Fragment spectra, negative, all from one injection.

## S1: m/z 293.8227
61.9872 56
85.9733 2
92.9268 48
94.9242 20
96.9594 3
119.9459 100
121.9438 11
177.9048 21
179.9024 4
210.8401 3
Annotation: Reads as inorganic or metal-containing ion. It comes off at 7.3 min. Energy setting: 40.

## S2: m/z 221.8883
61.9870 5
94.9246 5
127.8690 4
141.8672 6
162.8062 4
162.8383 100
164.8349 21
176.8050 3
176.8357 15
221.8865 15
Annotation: Reads as inorganic or metal-containing ion. It comes off at 7.3 min. Energy setting: 40.

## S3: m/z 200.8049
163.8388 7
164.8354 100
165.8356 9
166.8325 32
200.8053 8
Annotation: Reads as inorganic or metal-containing ion. It comes off at 7.3 min. Energy setting: 40.

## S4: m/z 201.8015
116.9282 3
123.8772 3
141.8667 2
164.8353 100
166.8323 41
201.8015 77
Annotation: Reads as inorganic or metal-containing ion. It comes off at 7.3 min. Energy setting: 40.

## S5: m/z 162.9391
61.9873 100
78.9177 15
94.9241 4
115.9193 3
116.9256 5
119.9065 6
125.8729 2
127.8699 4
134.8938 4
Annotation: Reads as inorganic or metal-containing ion. The spectrum may be mixed. It comes off at 7.3 min. Energy setting: 40.

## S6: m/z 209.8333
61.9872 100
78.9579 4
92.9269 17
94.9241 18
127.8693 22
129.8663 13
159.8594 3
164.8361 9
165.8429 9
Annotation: Reads as inorganic or metal-containing ion. The spectrum may be mixed. It comes off at 7.3 min. Energy setting: 40.

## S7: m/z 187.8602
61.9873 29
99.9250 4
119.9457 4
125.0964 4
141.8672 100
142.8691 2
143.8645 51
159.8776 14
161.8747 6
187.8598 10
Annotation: Reads as inorganic or metal-containing ion. It comes off at 7.3 min. Energy setting: 40.

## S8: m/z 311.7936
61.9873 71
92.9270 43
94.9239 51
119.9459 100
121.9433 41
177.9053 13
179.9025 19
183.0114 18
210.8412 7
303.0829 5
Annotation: Reads as inorganic or metal-containing ion. It comes off at 7.3 min. Energy setting: 40.

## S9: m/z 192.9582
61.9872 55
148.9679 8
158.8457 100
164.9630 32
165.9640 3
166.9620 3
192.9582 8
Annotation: Reads as inorganic or metal-containing ion. It comes off at 7.3 min. Energy setting: 40.

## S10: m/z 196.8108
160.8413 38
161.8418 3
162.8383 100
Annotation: Reads as inorganic or metal-containing ion. It comes off at 7.3 min. Energy setting: 40.

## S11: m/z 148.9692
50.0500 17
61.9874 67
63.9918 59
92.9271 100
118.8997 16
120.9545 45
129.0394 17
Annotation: Reads as inorganic or metal-containing ion. It comes off at 7.3 min. Energy setting: 40.

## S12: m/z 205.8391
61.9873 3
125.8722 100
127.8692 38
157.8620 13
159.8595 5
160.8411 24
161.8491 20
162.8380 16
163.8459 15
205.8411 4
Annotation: Reads as inorganic or metal-containing ion. It comes off at 7.3 min. Energy setting: 40.

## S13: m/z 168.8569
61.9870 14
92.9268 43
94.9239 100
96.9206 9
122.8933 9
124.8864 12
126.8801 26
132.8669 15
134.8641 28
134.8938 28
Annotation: Reads as inorganic or metal-containing ion. It comes off at 7.3 min. Energy setting: 40.

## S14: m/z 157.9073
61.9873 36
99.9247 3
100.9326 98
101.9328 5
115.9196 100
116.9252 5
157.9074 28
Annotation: Reads as inorganic or metal-containing ion. The spectrum may be mixed. It comes off at 7.3 min. Energy setting: 40.

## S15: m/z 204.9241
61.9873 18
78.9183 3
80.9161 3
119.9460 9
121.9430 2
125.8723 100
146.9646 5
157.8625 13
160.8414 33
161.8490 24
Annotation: Reads as inorganic or metal-containing ion. It comes off at 7.3 min. Energy setting: 40.

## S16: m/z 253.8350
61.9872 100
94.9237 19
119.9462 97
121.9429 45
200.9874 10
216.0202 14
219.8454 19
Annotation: Reads as inorganic or metal-containing ion. It comes off at 7.3 min. Energy setting: 40.

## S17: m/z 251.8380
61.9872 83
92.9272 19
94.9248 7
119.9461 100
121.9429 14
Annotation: Reads as inorganic or metal-containing ion. It comes off at 7.3 min. Energy setting: 40.

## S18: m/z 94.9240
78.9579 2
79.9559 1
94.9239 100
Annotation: Reads as inorganic or metal-containing ion. A better scan would help confirm this. It comes off at 7.3 min. Energy setting: 40.

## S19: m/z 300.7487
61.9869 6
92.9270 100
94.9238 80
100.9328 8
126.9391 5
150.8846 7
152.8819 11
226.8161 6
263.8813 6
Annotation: Reads as inorganic or metal-containing ion. It comes off at 7.3 min. Energy setting: 40.

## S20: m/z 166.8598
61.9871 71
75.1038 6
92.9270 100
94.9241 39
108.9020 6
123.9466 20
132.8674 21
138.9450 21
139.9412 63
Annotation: Reads as inorganic or metal-containing ion. It comes off at 7.3 min. Energy setting: 40.

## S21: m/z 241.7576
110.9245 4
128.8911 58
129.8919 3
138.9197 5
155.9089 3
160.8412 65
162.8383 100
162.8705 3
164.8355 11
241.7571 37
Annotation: Reads as inorganic or metal-containing ion. It comes off at 7.3 min. Energy setting: 40.

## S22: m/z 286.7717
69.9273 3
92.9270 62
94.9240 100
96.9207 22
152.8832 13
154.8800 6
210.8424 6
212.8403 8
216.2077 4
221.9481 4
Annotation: Reads as inorganic or metal-containing ion. It comes off at 7.3 min. Energy setting: 40.

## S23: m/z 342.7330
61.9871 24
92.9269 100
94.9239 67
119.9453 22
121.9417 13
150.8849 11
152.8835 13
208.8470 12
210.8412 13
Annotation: Reads as inorganic or metal-containing ion. It comes off at 7.3 min. Energy setting: 40.

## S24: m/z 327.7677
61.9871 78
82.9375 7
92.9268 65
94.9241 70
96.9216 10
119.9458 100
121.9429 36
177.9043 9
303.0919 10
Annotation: Reads as inorganic or metal-containing ion. It comes off at 7.3 min. Energy setting: 40.

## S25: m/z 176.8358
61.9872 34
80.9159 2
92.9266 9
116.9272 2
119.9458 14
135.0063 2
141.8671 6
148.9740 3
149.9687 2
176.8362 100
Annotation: Reads as inorganic or metal-containing ion. It comes off at 7.3 min. Energy setting: 40.

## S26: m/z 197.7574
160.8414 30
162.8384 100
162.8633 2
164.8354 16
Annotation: Reads as inorganic or metal-containing ion. The spectrum may be mixed. It comes off at 7.3 min. Energy setting: 40.

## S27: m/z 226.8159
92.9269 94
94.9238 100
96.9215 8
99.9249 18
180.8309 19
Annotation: Reads as inorganic or metal-containing ion. It comes off at 7.3 min. Energy setting: 40.

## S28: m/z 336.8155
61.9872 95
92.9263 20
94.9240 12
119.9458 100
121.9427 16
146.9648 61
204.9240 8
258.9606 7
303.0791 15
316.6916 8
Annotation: Reads as inorganic or metal-containing ion. It comes off at 7.3 min. Energy setting: 40.

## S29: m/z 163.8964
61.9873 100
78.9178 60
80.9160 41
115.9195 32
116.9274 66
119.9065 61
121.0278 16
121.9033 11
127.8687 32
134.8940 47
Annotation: Reads as inorganic or metal-containing ion. It comes off at 7.3 min. Energy setting: 40.

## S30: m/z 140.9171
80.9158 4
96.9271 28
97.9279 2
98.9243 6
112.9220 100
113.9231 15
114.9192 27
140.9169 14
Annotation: Reads as inorganic or metal-containing ion. It comes off at 7.3 min. Energy setting: 40.

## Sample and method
Organism or sample type: Homo sapiens
Instrument: Thermo Q Exactive HF-X Orbitrap
Method: negative ion mode
Material: gastric cancer cells
Genotype: non-targeting control shRNA
Strain: SNU-668 Erastin-resistant
This injection: treatment: Control; chromatography: Reversed phase; ACQUITY UPLC HSS T3 (100 x 2.1 mm, 1.8 µm)
Project: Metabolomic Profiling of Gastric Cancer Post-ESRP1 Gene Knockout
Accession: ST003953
